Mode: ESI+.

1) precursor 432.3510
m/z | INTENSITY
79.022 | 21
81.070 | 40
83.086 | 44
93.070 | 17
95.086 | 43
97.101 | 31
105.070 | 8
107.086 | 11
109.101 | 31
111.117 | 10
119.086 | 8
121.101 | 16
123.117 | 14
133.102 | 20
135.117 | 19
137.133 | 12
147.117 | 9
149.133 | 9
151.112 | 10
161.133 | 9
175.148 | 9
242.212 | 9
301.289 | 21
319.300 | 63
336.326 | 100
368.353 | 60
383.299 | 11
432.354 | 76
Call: Formula candidates: C24H50NO3S+ (100% of fragment height). Top candidate: [M+H]+ of C24H49NO3S. If C24H50NO3S+: assigned ions: 383.299 C23H43O2S+, 368.353 C23H46NO2+, 336.326 C22H42NO+, 319.300 C22H39O+, 301.289 C22H37+, 242.212 C14H28NO2+, 175.148 C13H19+, 161.133 C12H17+, 151.112 C10H15O+, 149.133 C11H17+, 147.117 C11H15+, 137.133 C10H17+, 135.117 C10H15+, 133.102 C10H13+, 123.117 C9H15+, 121.101 C9H13+, 119.086 C9H11+, 111.117 C8H15+, 109.101 C8H13+, 107.086 C8H11+, 105.070 C8H9+, 97.101 C7H13+, 95.086 C7H11+, 93.070 C7H9+, 83.086 C6H11+, 81.070 C6H9+, 79.022 C2H7OS+. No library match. Elutes at 11.9 min.

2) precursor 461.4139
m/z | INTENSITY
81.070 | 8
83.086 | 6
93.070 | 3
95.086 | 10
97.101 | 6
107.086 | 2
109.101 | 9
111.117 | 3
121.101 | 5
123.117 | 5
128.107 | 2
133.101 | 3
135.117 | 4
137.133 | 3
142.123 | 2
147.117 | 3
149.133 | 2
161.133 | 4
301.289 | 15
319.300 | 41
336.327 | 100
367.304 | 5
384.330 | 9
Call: By mass alone: 109.101 C8H13+, 97.101 C7H13+, 95.086 C7H11+, 83.086 C6H11+, 81.070 C6H9+. Formula: undetermined. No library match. Elutes at 11.9 min.

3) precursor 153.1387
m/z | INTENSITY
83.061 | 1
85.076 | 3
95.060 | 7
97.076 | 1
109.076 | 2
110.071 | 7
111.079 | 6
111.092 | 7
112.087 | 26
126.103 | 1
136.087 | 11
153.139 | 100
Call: Tentative composition C9H17N2+. The call may need more than this one scan. Elutes at 12.0 min.

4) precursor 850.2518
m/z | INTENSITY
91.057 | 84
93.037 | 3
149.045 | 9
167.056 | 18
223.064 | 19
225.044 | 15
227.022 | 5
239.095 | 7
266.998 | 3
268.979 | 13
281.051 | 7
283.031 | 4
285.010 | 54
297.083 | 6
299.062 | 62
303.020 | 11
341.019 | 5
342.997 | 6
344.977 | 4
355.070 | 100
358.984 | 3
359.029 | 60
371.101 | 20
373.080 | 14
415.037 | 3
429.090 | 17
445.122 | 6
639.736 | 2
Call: Likely siloxane background ion. Elutes at 12.0 min.

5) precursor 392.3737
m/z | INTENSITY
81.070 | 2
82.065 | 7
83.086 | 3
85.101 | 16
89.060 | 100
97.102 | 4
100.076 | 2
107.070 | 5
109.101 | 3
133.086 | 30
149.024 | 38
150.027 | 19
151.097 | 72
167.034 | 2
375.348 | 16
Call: [M+NH4]+ of C22H46O4; a weak lead is 2-[2-(2-hexadecoxyethoxy)ethoxy]ethanol, CCCCCCCCCCCCCCCCOCCOCCOCCO or something close to it. Class: Organooxygen compounds. Elutes at 12.0 min.
Peak assignments: m/z 85.101 C6H13+ | m/z 107.070 C4H11O3+ | m/z 151.097 C6H15O4+ | m/z 375.348 C22H47O4+ (NH3 lost)
Possible structures for C22H46O4 [M+NH4]+ (probability): 2-[2-(2-hexadecoxyethoxy)ethoxy]ethanol, CCCCCCCCCCCCCCCCOCCOCCOCCO, p=0.70 | not listed, p=0.30

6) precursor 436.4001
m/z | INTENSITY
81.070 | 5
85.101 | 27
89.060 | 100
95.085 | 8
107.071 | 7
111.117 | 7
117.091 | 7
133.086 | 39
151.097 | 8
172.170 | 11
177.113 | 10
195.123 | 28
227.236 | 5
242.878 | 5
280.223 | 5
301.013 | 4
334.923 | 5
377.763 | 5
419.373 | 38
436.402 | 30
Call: Likely 2-[2-[2-(2-hexadecoxyethoxy)ethoxy]ethoxy]ethanol, CCCCCCCCCCCCCCCCOCCOCCOCCOCCO or a close isomer (C24H50O5, [M+NH4]+). Class: Organooxygen compounds. Elutes at 12.0 min.
Peak assignments: m/z 81.070 C6H9+ | m/z 85.101 C6H13+ | m/z 95.085 C7H11+ | m/z 107.071 C4H11O3+ | m/z 111.117 C8H15+ | m/z 117.091 C6H13O2+ | m/z 151.097 C6H15O4+ | m/z 172.170 C10H22NO+ | m/z 195.123 C8H19O5+ | m/z 227.236 C15H31O+ | m/z 419.373 C24H51O5+ (NH3 lost) | m/z 436.402 C24H54NO5+ (precursor)
Possible structures for C24H50O5 [M+NH4]+ (probability): 2-[2-[2-(2-hexadecoxyethoxy)ethoxy]ethoxy]ethanol, CCCCCCCCCCCCCCCCOCCOCCOCCOCCO, p=0.71 | not listed, p=0.29

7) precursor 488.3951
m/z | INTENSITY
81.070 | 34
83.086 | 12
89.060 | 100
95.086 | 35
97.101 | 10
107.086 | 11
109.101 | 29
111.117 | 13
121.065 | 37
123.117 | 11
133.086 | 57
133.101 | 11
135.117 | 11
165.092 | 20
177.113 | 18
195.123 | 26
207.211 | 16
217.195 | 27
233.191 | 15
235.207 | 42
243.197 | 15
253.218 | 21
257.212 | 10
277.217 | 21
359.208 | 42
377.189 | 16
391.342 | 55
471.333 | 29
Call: Ion C27H54NO6+, likely [M+NH4]+ of C27H50O6; structure open. Elutes at 12.0 min.
Peak assignments: m/z 81.070 C6H9+ | m/z 83.086 C6H11+ | m/z 95.086 C7H11+ | m/z 97.101 C7H13+ | m/z 107.086 C8H11+ | m/z 109.101 C8H13+ | m/z 111.117 C8H15+ | m/z 121.065 C8H9O+ | m/z 123.117 C9H15+ | m/z 133.101 C10H13+ | m/z 135.117 C10H15+ | m/z 165.092 C10H13O2+ | m/z 195.123 C8H19O5+ | m/z 207.211 C15H27+ | m/z 217.195 C16H25+ | m/z 233.191 C16H25O+ | m/z 235.207 C16H27O+ | m/z 257.212 C15H29O3+ | m/z 391.342 C22H47O5+ (C5H7NO lost)

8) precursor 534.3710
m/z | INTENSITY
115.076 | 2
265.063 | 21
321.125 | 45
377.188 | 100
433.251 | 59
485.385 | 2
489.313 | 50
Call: Precursor loses C2H7N to 489.313. Formula candidates: C31H53NO4P+ (98% of fragment height). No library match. Elutes at 12.1 min.

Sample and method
Source given for the study: environmental samples
Acquired on: Q Exactive
Preparation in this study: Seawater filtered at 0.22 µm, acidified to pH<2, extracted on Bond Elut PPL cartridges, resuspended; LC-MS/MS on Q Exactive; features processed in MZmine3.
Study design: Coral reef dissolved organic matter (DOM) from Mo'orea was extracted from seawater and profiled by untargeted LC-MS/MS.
Method: Q Exactive LC-MS/MS, PPL extract
Setting: coral reef, Mo'orea
Material: seawater DOM (PPL extract)
Study: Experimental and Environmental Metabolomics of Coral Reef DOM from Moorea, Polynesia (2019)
